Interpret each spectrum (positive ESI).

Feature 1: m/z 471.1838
strong (>30%): 281.099 [C12H18NaO6+] 299.109 [C12H20NaO7+] 367.135 [C16H24NaO8+] 385.146 [C16H26NaO9+ loss of C4H6O2] 471.182 [precursor]
medium (5-30%): 195.062 [C8H12NaO4+] 213.073 [C8H14NaO5+]
weak (<5%): 282.102 300.112 453.227
Call: [M+Na]+ of C20H32O11, probably CC(O)CC(=O)OC(C)CC(=O)OC(C)CC(=O)OC(C)CC(=O)OC(C)CC(=O)O. Likely class: Carboxylic acids and derivatives. (p = 0.78). RT 6.3 min.
Candidates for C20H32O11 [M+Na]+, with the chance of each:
CC(O)CC(=O)OC(C)CC(=O)OC(C)CC(=O)OC(C)CC(=O)OC(C)CC(=O)O: 78%
none of these: 22%

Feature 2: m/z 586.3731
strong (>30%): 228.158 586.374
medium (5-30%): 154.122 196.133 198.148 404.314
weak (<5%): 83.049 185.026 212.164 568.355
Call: Tentative formulas, best first: C34H52NO7+ (64% of fragment height). Assuming C34H52NO7+: fragment formulas: 404.314 C25H42NO3+, 228.158 C12H22NO3+, 212.164 C12H22NO2+, 198.148 C11H20NO2+, 196.133 C11H18NO2+, 154.122 C9H16NO+, 83.049 C5H7O+. RT 6.4 min.

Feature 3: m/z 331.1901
strong (>30%): 313.179 [C20H25O3+ loss of H2O] 331.189 [precursor]
medium (5-30%): 229.119 243.136 [C16H19O2+ loss of C4H8O2] 271.128 271.168 [C18H23O2+ loss of C2H4O2] 285.148 [C18H21O3+ loss of C2H6O] 285.183 [C19H25O2+ loss of CH2O2] 295.169 [C20H23O2+ loss of 2 H2O] 313.144
Call: Tentative composition C20H27O4+. (p = 0.79). RT 6.4 min.

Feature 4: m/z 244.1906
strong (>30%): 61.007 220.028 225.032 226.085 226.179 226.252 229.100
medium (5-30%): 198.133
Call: Ion formula C13H26NO3+; adduct and structure open. This scan alone may not settle the call. RT 6.4 min.

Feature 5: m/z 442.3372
strong (>30%): 59.049 [C3H7O+] 117.090 [C6H13O2+]
medium (5-30%): 99.080 [C6H11O+] 115.075 [C6H11O2+] 175.132 [C9H19O3+] 233.173 [C12H25O4+] 424.210
weak (<5%): 57.034 [C3H5O+] 424.253 431.996
Call: [M+NH4]+ of C21H44O8, probably PPG (7), CC(O)COC(C)COC(C)COC(C)COC(C)COC(C)COC(C)CO. Likely class: Organooxygen compounds. (p = 0.84). RT 6.4 min.
Candidates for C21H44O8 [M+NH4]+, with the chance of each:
PPG (7), CC(O)COC(C)COC(C)COC(C)COC(C)COC(C)COC(C)CO: 84%
CC(O)COCC(C)OCC(C)OCC(C)OCC(C)OCC(C)OCC(C)O: 3%
none of these: 13%

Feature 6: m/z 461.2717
strong (>30%): 461.271 [precursor]
medium (5-30%): 389.250 [C18H38NaO7+ loss of C3H4O2]
weak (<5%): 90.054 363.140 389.214 390.253
Call: Likely formula C21H42O9 ([M+Na]+, ion C21H42NaO9+). This scan alone may not settle the call. (p = 0.92). RT 6.5 min.
Candidates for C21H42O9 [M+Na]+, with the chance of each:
CCCCCCOCCOCCOCCOCCOCCOCCOCCC(=O)O: 42%
CC(O)COC(C)COC(C)COC(C)COC(C)COC(C)COCCC(=O)O: 6%
none of these: 52%

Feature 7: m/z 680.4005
strong (>30%): 156.101 [C8H14NO2+]
medium (5-30%): 157.105 529.334 [C28H49O9+]
weak (<5%): 244.153 [C12H22NO4+] 528.332 546.337 547.344 [C28H51O10+] 565.350 645.381 663.392
Call: Tentative composition C36H58NO11+. (p = 0.61). RT 6.6 min.

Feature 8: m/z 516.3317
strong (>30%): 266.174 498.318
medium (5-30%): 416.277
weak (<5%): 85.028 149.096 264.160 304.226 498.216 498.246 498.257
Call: Tentative formulas, best first: C30H46NO6+ (57% of fragment height). Assuming C30H46NO6+: main product ions: 498.318 C30H44NO5+, 416.277 C25H38NO4+, 266.174 C15H24NO3+. Precursor loses H2O to 498.318. RT 6.7 min.

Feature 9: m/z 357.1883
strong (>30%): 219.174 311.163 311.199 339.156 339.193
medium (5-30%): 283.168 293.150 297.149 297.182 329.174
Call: Reads as calcium adduct ion (CaC16H33N2O2S+). (p = 0.50). RT 6.7 min.

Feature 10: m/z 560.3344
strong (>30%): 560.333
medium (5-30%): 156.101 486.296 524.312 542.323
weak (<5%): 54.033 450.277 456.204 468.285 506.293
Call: Tentative formulas, best first: C28H51NO8P+ (81% of fragment height); C33H47NNaO5+ (86% of fragment height). Top candidate: [M+H]+ of C28H50NO8P. Assuming C28H51NO8P+: assigned ions: 542.323 C28H49NO7P+, 524.312 C28H47NO6P+, 486.296 C25H45NO6P+, 468.285 C25H43NO5P+, 156.101 C8H14NO2+. Precursor loses H2O to 542.323, 2 H2O to 524.312. RT 6.7 min.

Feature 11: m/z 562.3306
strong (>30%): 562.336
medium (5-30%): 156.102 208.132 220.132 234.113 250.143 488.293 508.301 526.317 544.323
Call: Fragments with one fitting formula: 156.102 C8H14NO2+. RT 6.7 min.

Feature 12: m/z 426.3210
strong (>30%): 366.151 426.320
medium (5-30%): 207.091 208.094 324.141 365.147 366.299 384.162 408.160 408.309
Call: Likely formula C24H43NO5 ([M+H]+, ion C24H44NO5+). Some main peaks are unassigned, so the spectrum may be mixed. RT 6.8 min.

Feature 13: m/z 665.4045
strong (>30%): 109.100 [C8H13+] 121.100 [C9H13+] 133.100 [C10H13+] 137.095 [C9H13O+] 155.107 [C9H15O2+] 167.105 [C10H15O2+] 221.152 [C14H21O2+] 403.226 [C27H31O3+] 421.237 [C27H33O4+] 455.257
Call: Tentative composition C40H57O8+. This scan alone may not settle the call. (p = 0.77). RT 6.8 min.

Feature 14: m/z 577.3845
strong (>30%): 577.384 [precursor]
medium (5-30%): 437.300 [C24H41N2O5+] 559.372 [C32H51N2O6+ loss of H2O] 560.376
weak (<5%): 148.004 170.153 [C10H20NO+] 344.255 424.247 461.337 541.360 [C32H49N2O5+ loss of 2 H2O]
Call: Tentative composition C32H53N2O7+. (p = 0.66). RT 6.8 min.

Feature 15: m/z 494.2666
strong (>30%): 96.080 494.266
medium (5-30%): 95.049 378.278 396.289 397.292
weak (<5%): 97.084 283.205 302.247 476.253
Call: Precursor loses H3PO4 to 396.289. Fragments with one fitting formula: 96.080 C6H10N+, 95.049 C6H7O+. RT 6.8 min.

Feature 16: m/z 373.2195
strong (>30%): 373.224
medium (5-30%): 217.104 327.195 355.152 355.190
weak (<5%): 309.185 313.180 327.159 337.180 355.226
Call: No annotation. RT 6.8 min.

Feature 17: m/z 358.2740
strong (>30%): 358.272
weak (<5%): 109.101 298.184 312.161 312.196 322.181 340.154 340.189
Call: Tentative composition C23H36NO2+. This scan alone may not settle the call. RT 6.9 min.

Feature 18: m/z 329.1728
strong (>30%): 329.170 [precursor]
medium (5-30%): 283.168 311.162
weak (<5%): 245.117 [C15H17O3+ loss of C3H9NaO] 265.158 269.153 [C18H21O2+ loss of H5NaO2] 271.130 [C15H20NaO3+ loss of C3H6O] 301.178 311.127 311.199
Call: Tentative composition C18H26NaO4+. Another ion of the same compound would help confirm this. (p = 0.86). RT 6.9 min.

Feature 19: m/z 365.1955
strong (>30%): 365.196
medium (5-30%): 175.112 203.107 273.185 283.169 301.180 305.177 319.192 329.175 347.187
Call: Ion formula C20H29O6+; adduct and structure open. RT 7.0 min.

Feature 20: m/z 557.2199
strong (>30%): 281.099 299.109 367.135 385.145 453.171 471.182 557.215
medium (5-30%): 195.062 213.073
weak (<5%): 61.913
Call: Tentative formulas, best first: C24H38NaO13+ (87% of fragment height). RT 7.1 min.

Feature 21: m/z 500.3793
strong (>30%): 59.049 [C3H7O+] 117.090 [C6H13O2+]
medium (5-30%): 99.080 [C6H11O+] 115.075 [C6H11O2+] 175.132 [C9H19O3+] 188.898 233.175 [C12H25O4+] 313.312 371.401 482.256
Call: [M+NH4]+ of C24H50O9; best candidate, uncertain: PPG (8), CC(O)COC(C)COC(C)COC(C)COC(C)COC(C)COC(C)COC(C)CO. Likely class: Organooxygen compounds. (p = 0.70). RT 7.1 min.
Candidates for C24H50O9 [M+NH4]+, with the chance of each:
PPG (8), CC(O)COC(C)COC(C)COC(C)COC(C)COC(C)COC(C)COC(C)CO: 70%
CC(O)COC(C)COC(C)COC(C)COCC(C)OCC(C)OCC(C)OCC(C)O: 6%
none of these: 24%

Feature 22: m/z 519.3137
strong (>30%): 519.313 [precursor]
medium (5-30%): 447.291 [C21H44NaO8+ loss of C3H4O2] 448.295
Call: Likely formula C24H48O10 ([M+Na]+, ion C24H48NaO10+). Likely class: Carboxylic acids and derivatives. (p = 0.85). RT 7.2 min.
Candidates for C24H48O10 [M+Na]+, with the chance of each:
CC(O)COC(C)COC(C)COC(C)COC(C)COC(C)COC(C)COCCC(=O)O: 22%
CC(O)COC(C)COC(C)COC(C)COC(C)COC(C)COC(C)COC(C)C(=O)O (in silico): 4%
CCCCCCCOCCOCCOCCOCCOCCOCCOCCOCCC(=O)O: 3%
CC(CO)OCC(C)OCC(C)OCC(C)OCC(C)OCC(C)OCC(C)OCCC(=O)O (in silico): 3%
none of these: 68%

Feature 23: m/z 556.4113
strong (>30%): 538.399 [C33H52N3O3+ loss of H2O] 556.409 [precursor]
medium (5-30%): 156.101 [C8H14NO2+] 312.215 [C17H30NO4+] 313.219 314.222 [C19H28N3O+] 464.361 [C30H46N3O+ loss of C3H8O3] 482.373 [C30H48N3O2+ loss of C3H6O2] 520.388 [C33H50N3O2+ loss of 2 H2O]
weak (<5%): 502.379 [C33H48N3O+ loss of 3 H2O]
Call: Tentative composition C33H54N3O4+. (p = 0.59). RT 7.2 min.

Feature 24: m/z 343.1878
strong (>30%): 343.187 [precursor]
medium (5-30%): 98.984 [H4O4P+] 101.095 [C6H13O+] 143.010 [C2H8O5P+] 199.073 [C6H16O5P+] 243.098 [C8H20O6P+] 283.167 297.183 325.178 325.214
Call: [M+H]+ of C14H31O7P; best candidate, uncertain: bis(2-butoxyethyl) 2-hydroxyethyl phosphate, CCCCOCCOP(=O)(OCCO)OCCOCCCC. (p = 0.57). RT 7.3 min.
Candidates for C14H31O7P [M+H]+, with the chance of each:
bis(2-butoxyethyl) 2-hydroxyethyl phosphate, CCCCOCCOP(=O)(OCCO)OCCOCCCC: 57%
none of these: 43%

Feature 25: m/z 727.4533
strong (>30%): 727.451 [precursor]
medium (5-30%): 709.439 [C41H61N2O8+ loss of H2O] 710.440
weak (<5%): 80.938 156.101 [C8H14NO2+] 528.320 639.519 673.405 [C37H57N2O9+ loss of C4H6] 691.429 [C41H59N2O7+ loss of 2 H2O] 692.420
Call: Likely formula C41H62N2O9 ([M+H]+, ion C41H63N2O9+). (p = 0.73). RT 7.3 min.

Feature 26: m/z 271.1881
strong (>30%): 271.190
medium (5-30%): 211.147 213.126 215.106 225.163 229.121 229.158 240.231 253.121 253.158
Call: No annotation. RT 7.4 min.

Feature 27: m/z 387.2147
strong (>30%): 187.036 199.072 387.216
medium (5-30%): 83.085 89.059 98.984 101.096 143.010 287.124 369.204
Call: Tentative formulas, best first: C16H36O8P+ (63% of fragment height). Fragments with one fitting formula: 101.096 C6H13O+, 89.059 C4H9O2+, 83.085 C6H11+. Commonly read as 89.059 (polyethylene glycol unit), though other structures fit. RT 7.4 min.

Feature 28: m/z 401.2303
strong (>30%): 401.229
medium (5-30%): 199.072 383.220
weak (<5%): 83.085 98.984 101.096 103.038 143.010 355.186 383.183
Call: Precursor loses C2H6O to 355.186. Fragments with one fitting formula: 103.038 C4H7O3+, 101.096 C6H13O+, 83.085 C6H11+. RT 7.4 min.

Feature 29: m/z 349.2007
strong (>30%): 217.121 [C14H17O2+] 285.184 [C19H25O2+ loss of CH2O2 + H2O] 289.177 303.196 313.181 313.210 331.190 [C20H27O4+ loss of H2O] 331.227
medium (5-30%): 159.117 [C12H15+] 203.107 [C13H15O2+]
Call: Likely formula C20H28O5 ([M+H]+, ion C20H29O5+). (p = 0.84). RT 7.4 min.

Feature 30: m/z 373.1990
strong (>30%): 373.196 [precursor]
medium (5-30%): 329.207 [C19H30NaO3+ loss of CO2] 355.187 [C20H28NaO4+ loss of H2O]
weak (<5%): 159.116 [C12H15+] 309.185 313.178 [C20H25O3+ loss of H5NaO2] 327.195 329.169 355.150 355.224
Call: Tentative composition C20H30NaO5+. (p = 0.59). RT 7.5 min.

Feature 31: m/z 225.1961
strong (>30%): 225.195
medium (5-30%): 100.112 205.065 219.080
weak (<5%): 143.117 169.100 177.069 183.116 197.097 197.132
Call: Ion formula C13H25N2O+; adduct and structure open. This scan alone may not settle the call. RT 7.5 min.

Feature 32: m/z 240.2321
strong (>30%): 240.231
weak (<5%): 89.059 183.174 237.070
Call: Ion formula C15H30NO+; adduct and structure open. This scan alone may not settle the call. RT 7.5 min.

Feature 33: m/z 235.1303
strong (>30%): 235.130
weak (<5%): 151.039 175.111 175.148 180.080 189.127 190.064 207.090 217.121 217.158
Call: Tentative composition C12H20NaO3+. This scan alone may not settle the call. RT 7.5 min.

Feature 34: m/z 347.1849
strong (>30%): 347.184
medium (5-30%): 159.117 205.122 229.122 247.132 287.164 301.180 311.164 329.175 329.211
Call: Ion formula C20H27O5+; adduct and structure open. RT 7.5 min.

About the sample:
Source given for the study: environmental samples
MS platform: LTQ Orbitrap Elite
This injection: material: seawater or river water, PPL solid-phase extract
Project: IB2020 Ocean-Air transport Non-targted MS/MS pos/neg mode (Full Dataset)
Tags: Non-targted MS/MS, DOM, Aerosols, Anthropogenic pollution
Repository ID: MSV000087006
